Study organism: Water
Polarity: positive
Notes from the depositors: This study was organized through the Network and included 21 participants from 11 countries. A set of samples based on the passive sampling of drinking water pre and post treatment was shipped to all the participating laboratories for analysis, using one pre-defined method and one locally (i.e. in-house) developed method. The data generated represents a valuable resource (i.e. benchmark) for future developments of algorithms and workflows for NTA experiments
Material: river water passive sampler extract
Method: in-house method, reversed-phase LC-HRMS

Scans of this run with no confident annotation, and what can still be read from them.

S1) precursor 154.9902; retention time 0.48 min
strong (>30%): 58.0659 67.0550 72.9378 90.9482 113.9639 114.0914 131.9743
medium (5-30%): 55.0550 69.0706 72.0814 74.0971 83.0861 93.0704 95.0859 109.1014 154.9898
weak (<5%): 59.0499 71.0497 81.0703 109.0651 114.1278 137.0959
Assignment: Reads as iron adduct ion (FeC4H7N2O+). Estimated probability 0.93.

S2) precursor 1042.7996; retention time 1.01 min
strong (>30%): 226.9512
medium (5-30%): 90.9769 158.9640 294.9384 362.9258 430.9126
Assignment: Reads as salt cluster ion (C15H11O26F6Na14+). Estimated probability 0.90.

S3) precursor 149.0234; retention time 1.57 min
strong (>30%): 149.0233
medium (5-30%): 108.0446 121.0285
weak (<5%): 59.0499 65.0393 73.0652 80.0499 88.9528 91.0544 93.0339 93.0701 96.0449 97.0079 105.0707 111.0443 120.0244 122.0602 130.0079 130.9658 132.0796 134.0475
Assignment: Best ion formula, uncertain: C8H5O3+. Possibly formed in the source. Estimated probability 0.86.
Peaks:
  65.0393 C5H5+ (loss of C3O3)
  93.0339 C6H5O+ (loss of C2O2)
  121.0285 C7H5O2+ (loss of CO)
  149.0233 precursor

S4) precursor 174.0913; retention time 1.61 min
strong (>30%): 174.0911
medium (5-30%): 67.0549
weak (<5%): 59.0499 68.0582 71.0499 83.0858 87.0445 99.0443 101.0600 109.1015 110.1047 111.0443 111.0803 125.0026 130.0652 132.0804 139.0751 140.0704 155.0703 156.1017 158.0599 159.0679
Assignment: Best ion formula, uncertain: C11H12NO+.

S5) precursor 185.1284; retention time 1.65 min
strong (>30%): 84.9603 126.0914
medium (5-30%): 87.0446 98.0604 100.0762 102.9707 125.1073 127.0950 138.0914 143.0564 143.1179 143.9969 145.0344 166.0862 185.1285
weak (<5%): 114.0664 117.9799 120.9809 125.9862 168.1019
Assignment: Likely formula C9H16N2O2 ([M+H]+, ion C9H17N2O2+). Estimated probability 0.85.
Ranked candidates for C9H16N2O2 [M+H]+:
  51% N-[3-(2-oxopyrrolidin-1-yl)propyl]acetamide, CC(=O)NCCCN1CCCC1=O
  49% none of these
Peaks:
  87.0446 C4H7O2+ (loss of C5H10N2)
  98.0604 C5H8NO+ (loss of C4H9NO)
  100.0762 C5H10NO+ (loss of C4H7NO)
  125.1073 C7H13N2+ (loss of C2H4O2)
  126.0914 C7H12NO+ (loss of C2H5NO)
  138.0914 C8H12NO+ (loss of CH5NO)
  143.1179 C7H15N2O+ (loss of C2H2O)
  185.1285 precursor

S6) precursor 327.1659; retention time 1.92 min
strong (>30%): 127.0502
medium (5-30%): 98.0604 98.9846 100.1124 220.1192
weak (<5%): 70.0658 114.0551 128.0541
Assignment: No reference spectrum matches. Candidate ion formulas, none certain: C14H23N4O5+ (55% of fragment height). By mass alone: 127.0502 C5H7N2O2+, 100.1124 C6H14N+, 98.0604 C5H8NO+.

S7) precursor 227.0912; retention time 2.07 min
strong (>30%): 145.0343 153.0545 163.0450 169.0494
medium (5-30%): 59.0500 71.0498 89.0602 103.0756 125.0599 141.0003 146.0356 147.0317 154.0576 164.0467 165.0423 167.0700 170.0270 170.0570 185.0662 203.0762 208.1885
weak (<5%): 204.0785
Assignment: Likely formula C11H14O5 ([M+H]+, ion C11H15O5+).

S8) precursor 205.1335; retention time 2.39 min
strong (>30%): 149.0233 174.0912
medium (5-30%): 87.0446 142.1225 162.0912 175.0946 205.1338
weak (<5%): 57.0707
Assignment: Likely 5-MeO-NMT, CNCCc1c[nH]c2ccc(OC)cc12 (C12H16N2O, [M+H]+). Class: Indoles and derivatives. Estimated probability 0.78.
Ranked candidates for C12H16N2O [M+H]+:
  78% 5-MeO-NMT, CNCCc1c[nH]c2ccc(OC)cc12
  22% none of these
Peaks:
  57.0707 C4H9+
  162.0912 C10H12NO+ (loss of C2H5N)
  174.0912 C11H12NO+ (loss of CH5N)
  205.1338 precursor

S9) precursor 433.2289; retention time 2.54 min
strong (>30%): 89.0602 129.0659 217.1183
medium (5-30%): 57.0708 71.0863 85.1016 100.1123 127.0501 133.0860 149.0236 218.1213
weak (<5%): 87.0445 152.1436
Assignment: The ion at 217.1183 would be the monomer if this is a proton-bound dimer. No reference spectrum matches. No formula scored well. By mass alone: 133.0860 C6H13O3+, 129.0659 C5H9N2O2+, 127.0501 C5H7N2O2+, 100.1123 C6H14N+, 85.1016 C6H13+.

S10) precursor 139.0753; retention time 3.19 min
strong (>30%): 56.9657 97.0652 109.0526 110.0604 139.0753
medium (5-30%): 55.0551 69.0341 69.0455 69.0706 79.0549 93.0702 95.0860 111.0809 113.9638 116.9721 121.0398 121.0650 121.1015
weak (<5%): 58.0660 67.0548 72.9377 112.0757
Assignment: Likely formula C8H10O2 ([M+H]+, ion C8H11O2+).

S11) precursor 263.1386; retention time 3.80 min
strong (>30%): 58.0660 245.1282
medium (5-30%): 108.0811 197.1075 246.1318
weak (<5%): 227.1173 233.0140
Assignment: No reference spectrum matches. No formula scored well. Precursor loses H2O to 245.1282. By mass alone: 108.0811 C7H10N+.

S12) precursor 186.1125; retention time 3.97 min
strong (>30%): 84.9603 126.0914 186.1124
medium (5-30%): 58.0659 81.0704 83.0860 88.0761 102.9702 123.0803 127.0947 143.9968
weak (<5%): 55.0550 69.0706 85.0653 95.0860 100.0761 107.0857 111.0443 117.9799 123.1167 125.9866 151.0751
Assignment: Best ion formula, uncertain: C9H16NO3+. The call may need more than this one scan. Estimated probability 0.83.
Peaks:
  58.0659 C3H8N+
  81.0704 C6H9+
  83.0860 C6H11+
  88.0761 C4H10NO+ (loss of C5H6O2)
  100.0761 C5H10NO+ (loss of C4H6O2)
  107.0857 C8H11+ (loss of CH5NO3)
  123.0803 C8H11O+ (loss of CH5NO2)
  126.0914 C7H12NO+ (loss of C2H4O2)
  186.1124 precursor

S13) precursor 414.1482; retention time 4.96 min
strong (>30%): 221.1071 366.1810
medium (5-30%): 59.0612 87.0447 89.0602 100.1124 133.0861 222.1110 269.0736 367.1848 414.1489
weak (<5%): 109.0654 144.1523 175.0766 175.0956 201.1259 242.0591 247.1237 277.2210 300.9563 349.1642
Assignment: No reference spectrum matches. Candidate ion formulas, none certain: C21H24N3O4S+ (53% of fragment height). By mass alone: 133.0861 C6H13O3+, 100.1124 C6H14N+.

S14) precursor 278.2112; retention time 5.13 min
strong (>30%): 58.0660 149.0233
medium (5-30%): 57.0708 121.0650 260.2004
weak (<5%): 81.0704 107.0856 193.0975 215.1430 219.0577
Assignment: Ion formula C17H28NO2+; adduct and structure open. Much of the strong signal is not assigned to this ion.

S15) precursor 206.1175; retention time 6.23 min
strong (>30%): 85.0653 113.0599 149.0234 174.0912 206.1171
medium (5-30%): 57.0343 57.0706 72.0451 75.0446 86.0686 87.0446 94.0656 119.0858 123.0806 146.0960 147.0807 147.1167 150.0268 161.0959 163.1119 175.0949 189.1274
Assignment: Likely formula C12H15NO2 ([M+H]+, ion C12H16NO2+). Estimated probability 0.89.
Ranked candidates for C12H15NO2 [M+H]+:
  43% 5-oxo-N-phenylhexanamide, CC(=O)CCCC(=O)Nc1ccccc1
  3% 4-anilino-4-methoxy-2-methylbut-2-enal, COC(C=C(C)C=O)Nc1ccccc1
  54% none of these
Peaks:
  57.0343 C3H5O+
  57.0706 C4H9+
  72.0451 C3H6NO+
  75.0446 C3H7O2+
  85.0653 C5H9O+
  87.0446 C4H7O2+
  94.0656 C6H8N+
  113.0599 C6H9O2+ (loss of C6H7N)
  119.0858 C9H11+ (loss of C3H5NO2)
  123.0806 C8H11O+ (loss of C4H5NO)
  146.0960 C10H12N+ (loss of C2H4O2)
  147.0807 C10H11O+ (loss of C2H5NO)
  147.1167 C11H15+ (loss of CHNO2)
  161.0959 C11H13O+ (loss of CH3NO)
  163.1119 C11H15O+ (loss of HNCO)
  174.0912 C11H12NO+ (loss of CH4O)
  206.1171 precursor

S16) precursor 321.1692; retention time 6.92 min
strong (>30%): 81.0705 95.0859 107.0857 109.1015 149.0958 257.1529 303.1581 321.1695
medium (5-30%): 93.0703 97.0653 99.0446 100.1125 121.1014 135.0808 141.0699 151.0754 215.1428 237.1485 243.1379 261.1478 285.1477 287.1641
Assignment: Likely formula C18H24O5 ([M+H]+, ion C18H25O5+). Estimated probability 0.84.
Peaks:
  81.0705 C6H9+
  93.0703 C7H9+
  95.0859 C7H11+
  97.0653 C6H9O+
  99.0446 C5H7O2+
  107.0857 C8H11+
  109.1015 C8H13+
  121.1014 C9H13+
  135.0808 C9H11O+
  141.0699 C11H9+
  149.0958 C10H13O+
  151.0754 C9H11O2+
  215.1428 C15H19O+
  237.1485 C14H21O3+ (loss of C4H4O2)
  243.1379 C16H19O2+ (loss of C2H6O3)
  257.1529 C17H21O2+ (loss of CH2O2 + H2O)
  261.1478 C16H21O3+ (loss of C2H4O2)
  285.1477 C18H21O3+ (loss of 2 H2O)
  303.1581 C18H23O4+ (loss of H2O)
  321.1695 precursor

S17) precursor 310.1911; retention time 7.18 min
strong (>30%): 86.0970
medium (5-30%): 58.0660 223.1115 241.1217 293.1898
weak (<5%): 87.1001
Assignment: Likely Benzydamine, CN(C)CCCOc1nn(Cc2ccccc2)c2ccccc12 (C19H23N3O, [M+H]+). Class: Benzopyrazoles. Estimated probability 0.90.
Ranked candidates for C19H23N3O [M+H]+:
  90% Benzydamine, CN(C)CCCOc1nn(Cc2ccccc2)c2ccccc12
  10% none of these
Peaks:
  58.0660 C3H8N+ dimethyliminium
  86.0970 C5H12N+
  223.1115 C16H15O+ (loss of C3H9N3)

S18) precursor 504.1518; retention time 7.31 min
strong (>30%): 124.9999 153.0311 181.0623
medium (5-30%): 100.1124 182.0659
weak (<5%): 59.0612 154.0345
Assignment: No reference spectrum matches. Candidate ion formulas, none certain: C19H33NNaO9P2+ (90% of fragment height). By mass alone: 100.1124 C6H14N+.

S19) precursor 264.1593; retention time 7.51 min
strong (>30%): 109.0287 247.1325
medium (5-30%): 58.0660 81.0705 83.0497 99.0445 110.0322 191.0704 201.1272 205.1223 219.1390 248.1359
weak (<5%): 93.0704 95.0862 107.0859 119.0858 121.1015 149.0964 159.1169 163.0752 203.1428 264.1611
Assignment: Best ion formula, uncertain: C15H22NO3+. Estimated probability 0.87.
Peaks:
  58.0660 C3H8N+
  81.0705 C6H9+
  83.0497 C5H7O+
  93.0704 C7H9+
  99.0445 C5H7O2+
  107.0859 C8H11+
  109.0287 C6H5O2+
  163.0752 C10H11O2+
  191.0704 C11H11O3+ (loss of C4H11N)
  201.1272 C14H17O+ (loss of CH5NO2)
  205.1223 C13H17O2+ (loss of C2H5NO)
  247.1325 C15H19O3+ (loss of NH3)
  264.1611 precursor

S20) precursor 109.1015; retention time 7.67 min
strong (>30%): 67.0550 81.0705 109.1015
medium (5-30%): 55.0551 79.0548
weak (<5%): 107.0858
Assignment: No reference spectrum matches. No formula scored well. Precursor loses C2H4 to 81.0705, C3H6 to 67.0550.

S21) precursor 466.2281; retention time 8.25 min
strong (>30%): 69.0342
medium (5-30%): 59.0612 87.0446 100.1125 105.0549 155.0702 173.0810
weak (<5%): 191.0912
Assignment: Tentatively CC(O)CC(=O)OC(C)CC(=O)OC(C)CC(=O)OC(C)CC(=O)OC(C)CC(=O)O (C20H32O11, [M+NH4]+). Class: Carboxylic acids and derivatives. Estimated probability 0.65.
Ranked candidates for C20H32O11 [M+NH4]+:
  65% CC(O)CC(=O)OC(C)CC(=O)OC(C)CC(=O)OC(C)CC(=O)OC(C)CC(=O)O
  35% none of these
Peaks:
  69.0342 C4H5O+
  87.0446 C4H7O2+
  105.0549 C4H9O3+
  155.0702 C8H11O3+
  173.0810 C8H13O4+

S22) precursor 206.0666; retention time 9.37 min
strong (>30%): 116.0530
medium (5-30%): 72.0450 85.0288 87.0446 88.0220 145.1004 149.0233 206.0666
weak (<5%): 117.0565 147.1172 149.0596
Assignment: Best ion formula, uncertain: C8H16NOS2+. The call may need more than this one scan. Estimated probability 0.83.
Ranked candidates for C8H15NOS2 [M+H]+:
  12% oxiran-2-ylmethyl N,N-diethylcarbamodithioate, CCN(CC)C(=S)SCC1CO1
  6% 2-oxopropyl N,N-diethylcarbamodithioate, CCN(CC)C(=S)SCC(C)=O
  82% none of these
Peaks:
  72.0450 C3H6NO+
  88.0220 C3H6NS+
  116.0530 C5H10NS+ (loss of C3H6OS)
  206.0666 precursor
